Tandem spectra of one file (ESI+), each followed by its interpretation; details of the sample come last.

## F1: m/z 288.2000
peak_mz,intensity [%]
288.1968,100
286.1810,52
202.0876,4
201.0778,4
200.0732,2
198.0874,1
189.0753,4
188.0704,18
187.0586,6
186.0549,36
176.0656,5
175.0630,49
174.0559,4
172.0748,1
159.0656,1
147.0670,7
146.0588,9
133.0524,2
Probably not a sample metabolite as such: calcium adduct ion, CaC17H30N+. Elutes at 293 s.

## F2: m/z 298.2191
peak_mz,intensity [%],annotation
298.2152,100,precursor
296.1988,13,
212.0995,3,
210.0962,5,
196.0665,3,
188.0706,3,
186.0967,5,
185.0775,3,
184.0765,7,C12H10NO+ (loss of C8H18)
176.0711,3,
173.0838,12,
172.0746,66,C11H10NO+ (loss of C9H18)
162.0526,4,
160.0732,6,
159.0673,35,
158.0600,4,C10H8NO+ (loss of C10H20)
146.0562,3,
145.0534,3,
[M+H]+ of C20H27NO; a weak lead is CCCCCCCCC=CCc1cc(=O)c2ccccc2[nH]1 or something close to it. Elutes at 272 s.
Chance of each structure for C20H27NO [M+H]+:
CCCCCCCCC=CCc1cc(=O)c2ccccc2[nH]1 50%
2-[(E)-dec-1-enyl]-1-methylquinolin-4-one, CCCCCCCCC=Cc1cc(=O)c2ccccc2n1C 6%
2-octyl-1-prop-1-enylquinolin-4-one, CC=Cn1c(CCCCCCCC)cc(=O)c2ccccc21 4%
not listed 40%

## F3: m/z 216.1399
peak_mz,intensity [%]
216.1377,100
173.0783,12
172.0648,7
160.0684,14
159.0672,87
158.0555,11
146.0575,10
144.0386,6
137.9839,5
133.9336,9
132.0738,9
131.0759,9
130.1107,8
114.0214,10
Ion formula probably C14H18NO+. This scan alone may not settle the call. Elutes at 197 s.
Chance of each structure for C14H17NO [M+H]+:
Pseudane V, CCCCCc1cc(=O)c2ccccc2[nH]1 30%
2-isopentylquinoline-4-one, CC(C)CCc1cc(=O)c2ccccc2[nH]1 6%
not listed 64%

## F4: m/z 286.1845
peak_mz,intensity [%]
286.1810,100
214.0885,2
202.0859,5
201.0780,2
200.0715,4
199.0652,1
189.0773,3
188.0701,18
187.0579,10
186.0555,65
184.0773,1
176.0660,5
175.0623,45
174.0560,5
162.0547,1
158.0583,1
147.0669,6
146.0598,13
Probably not a sample metabolite as such: calcium adduct ion, CaC15H29NNa+. Elutes at 295 s.

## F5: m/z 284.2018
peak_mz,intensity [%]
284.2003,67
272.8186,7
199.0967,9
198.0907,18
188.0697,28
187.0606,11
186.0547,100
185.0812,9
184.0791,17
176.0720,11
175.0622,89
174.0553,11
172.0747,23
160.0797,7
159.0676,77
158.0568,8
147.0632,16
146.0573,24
Probably not a sample metabolite as such: calcium adduct ion, CaC13H30N3O+. Elutes at 274 s.

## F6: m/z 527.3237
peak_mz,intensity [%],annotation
434.1096,8,
397.2633,6,
385.1357,6,
383.2867,6,
382.2722,10,
381.2547,35,
357.1896,22,
314.1455,6,
276.6965,6,
272.2034,19,
271.1886,47,
270.1846,100,
268.1675,10,
261.1859,6,C17H25O2+
258.1785,14,
212.1544,6,
211.1295,6,C10H20NaO3+
184.1684,9,
[M+Na]+ of C26H48O9; a weak lead is Rha-C10-C10, CCCCCCCC(CC(=O)O)OC(=O)CC(CCCCCCC)OC1OC(C)C(O)C(O)C1O or something close to it. This scan alone may not settle the call. Elutes at 252 s.
Chance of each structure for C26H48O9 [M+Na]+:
Rha-C10-C10, CCCCCCCC(CC(=O)O)OC(=O)CC(CCCCCCC)OC1OC(C)C(O)C(O)C1O 54%
not listed 46%

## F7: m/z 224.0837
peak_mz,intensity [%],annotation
213.0553,3,
208.0597,10,
207.0545,41,C13H7N2O+ (loss of NH3)
198.0667,3,
197.0654,8,
196.0804,5,
192.1411,2,
184.0641,5,
182.0788,8,
181.0706,12,
180.0600,26,
179.0597,100,C12H7N2+ (loss of CH3NO)
171.0529,5,
170.0614,4,C11H8NO+ (loss of C2H2N2)
153.0490,4,
152.0457,3,
129.0438,2,
120.0471,2,
Tentatively phenazine-1-carboxamide, NC(=O)c1cccc2nc3ccccc3nc12 (C13H9N3O, [M+H]+). This scan alone may not settle the call. Elutes at 189 s.
Chance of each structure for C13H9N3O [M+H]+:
phenazine-1-carboxamide, NC(=O)c1cccc2nc3ccccc3nc12 58%
not listed 42%

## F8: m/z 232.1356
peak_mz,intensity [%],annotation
232.1330,69,precursor
197.0763,4,
187.0912,6,
186.0912,27,C12H12NO+ (loss of C2H6O)
177.0417,8,
176.0677,8,
175.0624,16,
172.0764,18,C11H10NO+ (loss of C3H8O)
164.0668,5,
163.0560,5,
162.0549,31,C9H8NO2+ (loss of C5H10)
160.0719,11,
159.0672,100,
158.0612,18,C10H8NO+ (loss of C4H10O)
147.0643,4,
144.0499,4,
118.0306,4,
95.0761,4,
Tentatively 1-hydroxy-2-pentylquinolin-4-one, CCCCCc1cc(=O)c2ccccc2n1O (C14H17NO2, [M+H]+). Elutes at 204 s.
Chance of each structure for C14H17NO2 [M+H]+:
1-hydroxy-2-pentylquinolin-4-one, CCCCCc1cc(=O)c2ccccc2n1O 57%
not listed 43%

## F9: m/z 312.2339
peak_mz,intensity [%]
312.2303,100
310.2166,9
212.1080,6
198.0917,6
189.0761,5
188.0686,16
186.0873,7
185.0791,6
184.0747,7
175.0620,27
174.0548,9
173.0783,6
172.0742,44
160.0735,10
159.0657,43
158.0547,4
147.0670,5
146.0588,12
Ion formula probably C21H30NO+. This scan alone may not settle the call. Elutes at 301 s.

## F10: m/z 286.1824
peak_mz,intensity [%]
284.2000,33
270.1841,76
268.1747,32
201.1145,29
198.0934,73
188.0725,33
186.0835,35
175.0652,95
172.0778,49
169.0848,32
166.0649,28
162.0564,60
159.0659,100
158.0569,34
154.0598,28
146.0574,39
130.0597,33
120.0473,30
Ion formula probably C18H24NO2+. Much of the strong signal is not assigned to this ion. Elutes at 199 s.

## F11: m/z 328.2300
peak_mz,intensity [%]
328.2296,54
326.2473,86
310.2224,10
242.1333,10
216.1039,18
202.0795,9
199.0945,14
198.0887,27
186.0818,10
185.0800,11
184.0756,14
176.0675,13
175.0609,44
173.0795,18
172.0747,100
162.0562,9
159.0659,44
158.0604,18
Ion formula probably C21H30NO2+. Elutes at 302 s.

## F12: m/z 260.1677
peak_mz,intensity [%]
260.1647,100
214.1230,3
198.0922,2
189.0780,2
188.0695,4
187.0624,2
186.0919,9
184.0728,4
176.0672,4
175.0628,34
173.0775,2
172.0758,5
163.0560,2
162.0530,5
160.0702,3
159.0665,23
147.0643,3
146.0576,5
Probably not a sample metabolite as such: calcium adduct ion, CaC15H26N+. Elutes at 216 s.

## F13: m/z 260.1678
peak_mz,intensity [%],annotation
260.1653,100,precursor
258.1488,7,
201.0715,1,
200.0756,2,
189.0771,4,
188.0708,9,C11H10NO2+ (loss of C5H12)
187.0583,2,
186.0547,14,
176.0674,7,
175.0626,47,
172.0764,1,
159.0637,1,
158.0558,1,
148.0699,2,
147.0670,10,
146.0602,7,C9H8NO+ (loss of C7H14O)
133.0500,4,
130.0647,1,
Likely formula C16H21NO2 ([M+H]+, ion C16H22NO2+). Elutes at 259 s.
Chance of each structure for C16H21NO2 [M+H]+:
2-heptyl-3-hydroxy-4(1H)-Quinolone, CCCCCCCc1nc2ccccc2c(O)c1O 38%
not listed 62%

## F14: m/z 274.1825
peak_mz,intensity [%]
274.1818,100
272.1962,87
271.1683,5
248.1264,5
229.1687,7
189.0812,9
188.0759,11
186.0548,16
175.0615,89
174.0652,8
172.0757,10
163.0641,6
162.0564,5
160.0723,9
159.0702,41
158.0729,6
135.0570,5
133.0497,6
Likely formula C17H23NO2 ([M+H]+, ion C17H24NO2+). Elutes at 283 s.

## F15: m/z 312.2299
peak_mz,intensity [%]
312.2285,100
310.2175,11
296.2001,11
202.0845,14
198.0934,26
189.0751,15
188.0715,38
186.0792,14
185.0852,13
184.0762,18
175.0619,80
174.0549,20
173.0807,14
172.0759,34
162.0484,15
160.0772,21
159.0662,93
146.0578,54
Ion formula probably C21H30NO+. This scan alone may not settle the call. Elutes at 293 s.

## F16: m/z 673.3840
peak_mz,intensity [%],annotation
528.3164,12,
527.3187,26,C26H48NaO9+ (loss of C6H10O4)
504.2478,11,
503.2466,32,
391.1575,10,
382.2600,15,
381.2580,100,C20H38NaO5+
357.1930,17,C18H29O7+
349.1473,8,
345.1746,6,C13H29O10+
333.1171,15,
328.2632,6,
315.1034,76,
305.1241,8,
212.1259,7,
211.1288,19,C10H20NaO3+
171.0628,7,C6H12NaO4+
169.0469,7,C6H10NaO4+
[M+Na]+ of C32H58O13; a weak lead is Rha-Rha-C10-C10, CCCCCCCC(CC(=O)O)OC(=O)CC(CCCCCCC)OC1OC(C)C(O)C(O)C1OC1OC(C)C(O)C(O)C1O or something close to it. Elutes at 299 s.
Chance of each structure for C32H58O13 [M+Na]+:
Rha-Rha-C10-C10, CCCCCCCC(CC(=O)O)OC(=O)CC(CCCCCCC)OC1OC(C)C(O)C(O)C1OC1OC(C)C(O)C(O)C1O 63%
CCCCCCCC(CC(=O)O)OC(=O)CC(CCCCCCC)OC1OC(C)C(O)C(OC2OC(C)C(O)C(O)C2O)C1O 6%
CCCCCCCC(CC(=O)O)OC(=O)CC(CCCCCCC)OC1(OC2OC(C)C(O)C(O)C2O)COC(C)C(O)C1O 5%
CCCCCC(C)C(CC(=O)O)OC(=O)CC(OC1OC(C)C(O)C(O)C1OC1OC(C)C(O)C(O)C1O)C(C)CCCCC 4%
not listed 22%

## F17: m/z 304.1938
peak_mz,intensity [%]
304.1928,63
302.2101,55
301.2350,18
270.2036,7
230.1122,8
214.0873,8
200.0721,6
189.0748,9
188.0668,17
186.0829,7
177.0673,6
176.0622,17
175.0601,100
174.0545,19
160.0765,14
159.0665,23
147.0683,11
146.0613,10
The ion is C18H26NO3+. This scan alone may not settle the call. Much of the strong signal is not assigned to this ion. Elutes at 291 s.

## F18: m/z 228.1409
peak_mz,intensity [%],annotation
228.1412,40,
208.0632,14,
200.1051,12,C13H14NO+ (loss of C2H4)
198.0949,15,
196.9152,7,
184.0779,9,
181.0693,17,
180.0692,41,
179.0569,24,
173.0740,8,
172.0775,18,C11H10NO+ (loss of C4H8)
161.0680,11,
160.0720,16,
159.0663,100,
154.0580,8,
153.0566,7,
120.0428,13,C7H6NO+ (loss of C8H12)
103.0486,8,
Likely formula C15H17NO ([M+H]+, ion C15H18NO+). Elutes at 204 s.

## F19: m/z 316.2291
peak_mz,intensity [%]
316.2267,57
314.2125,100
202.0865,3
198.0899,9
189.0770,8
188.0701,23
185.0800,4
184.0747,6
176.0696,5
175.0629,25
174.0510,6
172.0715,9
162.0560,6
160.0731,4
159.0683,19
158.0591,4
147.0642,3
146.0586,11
Likely formula C20H29NO2 ([M+H]+, ion C20H30NO2+). Elutes at 293 s.

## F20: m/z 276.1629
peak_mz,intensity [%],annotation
274.1771,41,
273.2021,7,
259.1466,9,
258.1489,100,C16H20NO2+ (loss of H2O)
257.2653,7,
214.0896,6,
212.1077,15,C14H14NO+ (loss of C2H8O2)
202.0870,11,C12H12NO2+ (loss of C4H10O)
188.0686,10,C11H10NO2+ (loss of C5H12O)
186.0561,12,
184.0748,11,
176.0677,8,
175.0639,31,
174.0522,7,
159.0675,11,
154.0676,7,
146.0597,18,C9H8NO+ (loss of C7H14O2)
130.0670,10,C9H8N+ (loss of C7H14O3)
Likely formula C16H21NO3 ([M+H]+, ion C16H22NO3+). This scan alone may not settle the call. Elutes at 204 s.
Chance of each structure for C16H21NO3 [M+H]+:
CCCC(O)CCCc1nc2ccccc2c(O)c1O (in silico) 9%
3-hydroxy-2-(7-hydroxyheptyl)-1H-quinolin-4-one, OCCCCCCCc1nc2ccccc2c(O)c1O (in silico) 7%
not listed 84%

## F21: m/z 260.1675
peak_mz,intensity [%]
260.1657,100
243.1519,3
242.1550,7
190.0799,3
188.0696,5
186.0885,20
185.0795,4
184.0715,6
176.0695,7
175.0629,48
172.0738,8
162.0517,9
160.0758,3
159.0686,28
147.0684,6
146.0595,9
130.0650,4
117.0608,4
Probably not a sample metabolite as such: calcium adduct ion, CaC15H26N+. Elutes at 195 s.

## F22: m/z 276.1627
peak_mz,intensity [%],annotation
276.1598,36,precursor
274.1806,49,
273.2017,3,
230.1183,2,
202.0860,13,C12H12NO2+ (loss of C4H10O)
189.0760,4,
188.0703,15,C11H10NO2+ (loss of C5H12O)
186.0867,4,
178.0511,4,C9H8NO3+ (loss of C7H14)
176.0651,9,
175.0620,100,
174.0501,3,
172.0744,4,
162.0548,3,
160.0772,2,
159.0680,9,
147.0666,11,
146.0589,8,C9H8NO+ (loss of C7H14O2)
Likely formula C16H21NO3 ([M+H]+, ion C16H22NO3+). This scan alone may not settle the call. Elutes at 256 s.
Chance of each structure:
2-heptyl-1,3-dihydroxyquinolin-4-one, CCCCCCCc1c(O)c(=O)c2ccccc2n1O as [M+H]+ 11%
1-hydroxy-2-(7-hydroxyheptyl)quinolin-1-ium-4-ol, OCCCCCCCc1cc(O)c2ccccc2[n+]1O as [M+H]+ 9%
3-hydroxy-2-(7-hydroxyheptyl)-1H-quinolin-4-one, OCCCCCCCc1nc2ccccc2c(O)c1O as [M+H]+ (in silico) 9%
not listed 71%

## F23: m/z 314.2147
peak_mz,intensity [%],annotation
314.2113,100,precursor
312.2289,21,
212.1007,7,
202.0871,4,C12H12NO2+ (loss of C8H16)
198.0925,11,C13H12NO+ (loss of C7H16O)
189.0748,6,
188.0711,24,C11H10NO2+ (loss of C9H18)
186.0552,4,C11H8NO2+ (loss of C9H20)
184.0773,7,C12H10NO+ (loss of C8H18O)
183.0689,4,
175.0612,30,
174.0539,11,C10H8NO2+ (loss of C10H20)
173.0784,4,
172.0739,14,C11H10NO+ (loss of C9H18O)
160.0709,6,
159.0668,25,
147.0672,6,
146.0603,7,C9H8NO+ (loss of C11H20O)
Ion formula probably C20H28NO2+. Elutes at 291 s.
Chance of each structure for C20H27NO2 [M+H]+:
1-hydroxy-2-[(Z)-undec-4-enyl]quinolin-4-one, CCCCCCC=CCCCc1cc(=O)c2ccccc2n1O 7%
1-methoxy-3-methyl-2-[(E)-non-2-enyl]quinolin-4-one, CCCCCCC=CCc1c(C)c(=O)c2ccccc2n1OC 5%
not listed 88%

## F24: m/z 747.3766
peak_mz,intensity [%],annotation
469.2565,19,
468.3318,9,
376.1884,16,
372.1873,18,
353.0838,16,
338.6816,9,
326.1882,9,
292.1096,9,
279.1432,19,
265.1462,9,
264.1094,10,
263.1325,10,
262.1346,11,C17H16N3+
261.1281,36,
233.1311,100,
215.1330,9,
155.0823,8,C7H11N2O2+
116.0760,9,
Likely formula C39H50N6O9 ([M+H]+, ion C39H51N6O9+). This scan alone may not settle the call. Elutes at 196 s.

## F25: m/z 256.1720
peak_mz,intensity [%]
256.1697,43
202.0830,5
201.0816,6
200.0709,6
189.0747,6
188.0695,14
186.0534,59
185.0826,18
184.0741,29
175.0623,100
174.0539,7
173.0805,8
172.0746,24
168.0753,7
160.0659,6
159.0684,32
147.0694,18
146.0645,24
Ion formula probably C17H22NO+. Much of the strong signal is not assigned to this ion. Elutes at 254 s.

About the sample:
Sample origin: Pseudomonas aeruginosa
Instrument: microTOF LC
Preparation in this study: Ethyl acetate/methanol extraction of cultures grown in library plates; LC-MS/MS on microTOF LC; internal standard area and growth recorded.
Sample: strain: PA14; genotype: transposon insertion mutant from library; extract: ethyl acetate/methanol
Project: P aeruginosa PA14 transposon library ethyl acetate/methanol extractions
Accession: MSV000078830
